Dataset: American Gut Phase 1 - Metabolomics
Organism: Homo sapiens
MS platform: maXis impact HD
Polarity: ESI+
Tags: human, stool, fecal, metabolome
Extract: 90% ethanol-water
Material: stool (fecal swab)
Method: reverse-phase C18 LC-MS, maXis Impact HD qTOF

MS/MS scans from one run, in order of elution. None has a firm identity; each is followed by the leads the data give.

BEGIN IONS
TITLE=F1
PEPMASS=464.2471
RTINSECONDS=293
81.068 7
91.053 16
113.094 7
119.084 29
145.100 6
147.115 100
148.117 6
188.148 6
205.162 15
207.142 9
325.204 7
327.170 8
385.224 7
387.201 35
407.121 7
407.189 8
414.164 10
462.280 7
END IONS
Best ion formula, uncertain: C21H38NO10+. This scan alone may not settle the call.

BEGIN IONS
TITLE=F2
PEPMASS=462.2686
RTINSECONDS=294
119.084 8 C9H11+
131.086 8 C10H11+
147.117 100 C11H15+
148.119 7
163.149 7 C12H19+
183.106 12
187.151 15 C11H23S+
205.159 10
277.005 12
278.008 10
325.197 19 C22H29S+
385.227 26
386.210 9
387.203 36
391.149 26
409.158 9
414.164 13
415.165 9
END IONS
Best ion formula, uncertain: C27H36N5S+. Estimated probability 0.58.
Structure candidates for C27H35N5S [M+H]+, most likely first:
CC(C)Cn1c(SCc2ccc(C(C)(C)C)cc2)nnc1C(N)Cc1c[nH]c2ccccc12 0.31
not listed 0.69

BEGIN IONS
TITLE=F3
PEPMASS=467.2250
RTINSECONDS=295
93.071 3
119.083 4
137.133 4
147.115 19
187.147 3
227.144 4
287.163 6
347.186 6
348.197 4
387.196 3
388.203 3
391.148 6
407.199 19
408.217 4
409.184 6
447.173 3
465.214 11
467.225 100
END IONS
Best ion formula, uncertain: C22H36NaO9+. This scan alone may not settle the call.

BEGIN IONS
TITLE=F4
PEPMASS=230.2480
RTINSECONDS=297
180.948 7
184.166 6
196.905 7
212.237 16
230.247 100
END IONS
C14H32NO+; most likely C14H31NO as [M+H]+. No structure assigned.

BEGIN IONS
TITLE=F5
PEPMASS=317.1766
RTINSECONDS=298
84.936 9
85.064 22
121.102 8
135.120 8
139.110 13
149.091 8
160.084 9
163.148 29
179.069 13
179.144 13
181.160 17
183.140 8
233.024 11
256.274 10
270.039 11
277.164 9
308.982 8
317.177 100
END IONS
By mass alone: 163.148 C12H19+, 121.102 C9H13+.

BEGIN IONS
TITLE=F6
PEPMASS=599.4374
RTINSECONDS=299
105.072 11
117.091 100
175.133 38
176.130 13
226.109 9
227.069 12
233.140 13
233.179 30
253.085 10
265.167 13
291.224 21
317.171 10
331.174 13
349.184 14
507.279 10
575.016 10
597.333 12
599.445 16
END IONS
Tentatively PPG (10), CC(O)COC(C)COC(C)COC(C)COC(C)COC(C)COC(C)COC(C)COC(C)COC(C)CO (C30H62O11, [M+H]+).

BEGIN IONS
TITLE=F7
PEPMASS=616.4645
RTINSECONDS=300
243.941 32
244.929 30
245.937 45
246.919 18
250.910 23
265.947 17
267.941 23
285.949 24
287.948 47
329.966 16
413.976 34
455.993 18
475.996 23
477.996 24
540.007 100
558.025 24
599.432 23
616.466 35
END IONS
Best ion formula, uncertain: C30H66NO11+. This scan alone may not settle the call. Much of the strong signal is not assigned to this ion.

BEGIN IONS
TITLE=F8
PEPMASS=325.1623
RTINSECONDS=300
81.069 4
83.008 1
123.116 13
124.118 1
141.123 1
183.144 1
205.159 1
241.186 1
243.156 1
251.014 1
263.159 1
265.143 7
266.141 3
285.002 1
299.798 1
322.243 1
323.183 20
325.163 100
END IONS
Best ion formula, uncertain: C15H26NaO6+. This scan alone may not settle the call.

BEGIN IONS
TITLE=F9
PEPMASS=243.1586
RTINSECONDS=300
81.070 45 C6H9+
85.061 7
123.012 9
123.116 100 C9H15+
124.107 8
125.091 9
127.075 10 C7H11O2+
151.111 6 C10H15O+ (loss of C3H8O3)
183.140 14
243.155 5
END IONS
C13H23O4+; most likely C13H22O4 as [M+H]+. No structure assigned. Estimated probability 0.90.

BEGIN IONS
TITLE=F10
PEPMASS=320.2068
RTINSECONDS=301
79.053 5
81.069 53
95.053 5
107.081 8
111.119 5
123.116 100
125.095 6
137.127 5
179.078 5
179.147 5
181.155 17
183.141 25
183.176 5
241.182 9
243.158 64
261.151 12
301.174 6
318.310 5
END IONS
Best ion formula, uncertain: C15H30NO6+. Another ion of the same compound would help confirm this.

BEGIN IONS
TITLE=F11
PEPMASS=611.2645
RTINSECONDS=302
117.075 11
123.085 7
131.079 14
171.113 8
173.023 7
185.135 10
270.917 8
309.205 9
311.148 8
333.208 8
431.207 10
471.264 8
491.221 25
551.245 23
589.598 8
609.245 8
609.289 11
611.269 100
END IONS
Unassigned.

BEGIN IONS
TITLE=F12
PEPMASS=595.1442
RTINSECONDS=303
149.023 54 C8H5O3+
150.030 10
151.027 6
193.050 100 C10H9O4+
194.051 8
237.076 46 C12H13O5+
238.081 6
313.069 9 C17H13O6+
317.174 9
324.155 5
359.076 11 C18H15O8+
360.086 6
385.095 41
386.096 7
429.118 26 C22H21O9+
577.138 53
578.132 33
579.141 5
END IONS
Tentatively O=C(O)c1ccc(C(=O)OCCOC(=O)c2ccc(C(=O)OCCOC(=O)c3ccc(C(=O)OCCO)cc3)cc2)cc1 (C30H26O13, [M+H]+). Estimated probability 0.58.
Structure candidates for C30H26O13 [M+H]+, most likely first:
O=C(O)c1ccc(C(=O)OCCOC(=O)c2ccc(C(=O)OCCOC(=O)c3ccc(C(=O)OCCO)cc3)cc2)cc1 0.58
not listed 0.42

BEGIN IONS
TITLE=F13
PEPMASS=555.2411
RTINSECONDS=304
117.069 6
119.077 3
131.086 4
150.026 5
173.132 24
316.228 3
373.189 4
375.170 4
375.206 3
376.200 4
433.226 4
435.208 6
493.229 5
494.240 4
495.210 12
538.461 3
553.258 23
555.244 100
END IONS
Best ion formula, uncertain: C25H40NaO12+. This scan alone may not settle the call.

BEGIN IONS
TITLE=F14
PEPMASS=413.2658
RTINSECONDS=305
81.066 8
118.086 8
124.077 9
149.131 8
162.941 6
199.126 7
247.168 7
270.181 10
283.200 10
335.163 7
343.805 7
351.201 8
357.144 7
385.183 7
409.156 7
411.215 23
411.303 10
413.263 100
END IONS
Best ion formula, uncertain: C24H38NaO4+. This scan alone may not settle the call.

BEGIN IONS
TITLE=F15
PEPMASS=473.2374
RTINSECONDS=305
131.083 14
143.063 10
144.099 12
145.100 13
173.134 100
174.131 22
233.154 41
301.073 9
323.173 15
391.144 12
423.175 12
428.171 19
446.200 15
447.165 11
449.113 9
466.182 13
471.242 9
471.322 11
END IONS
Best ion formula, uncertain: C23H37O10+. This scan alone may not settle the call.

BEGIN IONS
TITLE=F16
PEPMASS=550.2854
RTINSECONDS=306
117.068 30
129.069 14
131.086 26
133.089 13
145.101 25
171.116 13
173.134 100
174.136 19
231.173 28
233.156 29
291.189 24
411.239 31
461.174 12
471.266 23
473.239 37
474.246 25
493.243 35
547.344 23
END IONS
Best ion formula, uncertain: C25H44NO12+.

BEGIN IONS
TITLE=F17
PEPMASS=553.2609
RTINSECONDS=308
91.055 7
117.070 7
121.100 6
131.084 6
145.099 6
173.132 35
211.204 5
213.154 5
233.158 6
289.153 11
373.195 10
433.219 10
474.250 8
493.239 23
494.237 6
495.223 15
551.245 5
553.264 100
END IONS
Best ion formula, uncertain: C26H42NaO11+.

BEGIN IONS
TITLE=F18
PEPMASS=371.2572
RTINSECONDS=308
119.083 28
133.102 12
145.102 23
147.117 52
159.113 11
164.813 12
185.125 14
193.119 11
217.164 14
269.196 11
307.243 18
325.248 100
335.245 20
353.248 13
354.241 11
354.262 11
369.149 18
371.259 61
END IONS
Best ion formula, uncertain: C24H35O3+.

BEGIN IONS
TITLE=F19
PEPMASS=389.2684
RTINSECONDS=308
145.101 6 C11H13+
147.116 16 C11H15+
157.099 4
165.126 3
171.116 4
199.149 7 C15H19+
269.172 3
307.239 3
325.252 49 C23H33O+ (loss of CH2O2 + H2O)
326.256 13
335.238 7 C24H31O+ (loss of 3 H2O)
336.242 4
353.246 14 C24H33O2+ (loss of 2 H2O)
354.250 4
371.258 100 C24H35O3+ (loss of H2O)
372.263 19
373.268 3
389.267 8 C24H37O4+ (precursor)
END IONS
[M+H]+ of C24H36O4; a weak lead is 3,12-Diketocholanic acid, CC(CCC(=O)O)C1CCC2C3CCC4CC(=O)CCC4(C)C3CC(=O)C12C or something close to it. Likely class: Steroids and steroid derivatives. Estimated probability 0.51.
Structure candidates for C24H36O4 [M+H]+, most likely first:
3,12-Diketocholanic acid, CC(CCC(=O)O)C1CCC2C3CCC4CC(=O)CCC4(C)C3CC(=O)C12C 0.32
7,12-Dioxo-5beta-cholan-24-oic acid, CC(CCC(=O)O)C1CCC2C3C(=O)CC4CCCCC4(C)C3CC(=O)C12C 0.05
not listed 0.63

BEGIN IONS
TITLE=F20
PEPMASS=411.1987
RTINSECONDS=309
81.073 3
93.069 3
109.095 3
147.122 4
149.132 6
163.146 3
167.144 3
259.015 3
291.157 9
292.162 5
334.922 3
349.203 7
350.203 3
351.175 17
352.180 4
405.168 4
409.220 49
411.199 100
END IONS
Best ion formula, uncertain: C19H32NaO8+.

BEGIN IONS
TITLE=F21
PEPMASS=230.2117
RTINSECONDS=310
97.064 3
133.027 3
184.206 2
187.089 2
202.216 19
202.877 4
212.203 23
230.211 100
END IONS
Composition C13H28NO2+; not identified further. This scan alone may not settle the call.

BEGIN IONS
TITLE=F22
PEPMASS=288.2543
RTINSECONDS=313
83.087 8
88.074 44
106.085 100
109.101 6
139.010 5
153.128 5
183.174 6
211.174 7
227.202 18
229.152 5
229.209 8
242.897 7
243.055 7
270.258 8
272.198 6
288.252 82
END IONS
Composition C16H34NO3+; not identified further. This scan alone may not settle the call.

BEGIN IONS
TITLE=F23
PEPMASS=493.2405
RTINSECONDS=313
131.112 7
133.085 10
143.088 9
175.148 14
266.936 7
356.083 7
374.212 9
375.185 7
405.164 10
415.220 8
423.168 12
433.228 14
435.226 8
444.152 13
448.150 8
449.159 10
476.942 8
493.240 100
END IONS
Best ion formula, uncertain: C24H38NaO9+. This scan alone may not settle the call.

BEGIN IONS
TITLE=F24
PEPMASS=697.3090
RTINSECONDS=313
161.094 15 C9H14NaO+
165.090 11 C10H13O2+
170.104 14
337.046 11
360.151 22 C27H20O+•
411.198 21 C19H32NaO8+
457.220 23 C24H34NaO7+
484.333 13
495.350 11
517.239 18 C26H38NaO9+
577.262 30
607.055 12
637.223 17
637.283 35
638.289 16
639.299 14
694.224 16
697.307 100 C32H50NaO15+ (precursor)
END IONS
Best ion formula, uncertain: C32H50NaO15+. This scan alone may not settle the call. Estimated probability 0.67.

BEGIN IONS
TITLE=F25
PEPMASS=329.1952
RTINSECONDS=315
79.052 3
80.062 3
93.069 9 C7H9+
95.086 6 C7H11+
105.064 3
107.086 31 C8H11+
108.087 3
109.101 3
121.101 15 C9H13+
128.060 2
149.106 4
149.132 100 C11H17+
150.135 19
168.147 4
189.163 2
202.050 2
289.151 5
295.197 3
END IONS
C17H29O6+; most likely C17H28O6 as [M+H]+. No structure assigned. Likely class: Carboxylic acids and derivatives. Estimated probability 0.87.
